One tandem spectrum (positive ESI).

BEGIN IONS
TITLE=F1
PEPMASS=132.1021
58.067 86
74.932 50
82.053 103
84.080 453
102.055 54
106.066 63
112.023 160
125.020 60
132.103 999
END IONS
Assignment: Likely formula C6H13NO2 ([M+H]+, ion C6H14NO2+). It comes off at 16 s.

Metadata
Sample origin: Acinonyx jubatus
MS platform: maXis
Method: C18 positive ESI maXis
Material: feces
Health: healthy
Treatment: diet change to new meat diet
Time: DAY 1
Dataset: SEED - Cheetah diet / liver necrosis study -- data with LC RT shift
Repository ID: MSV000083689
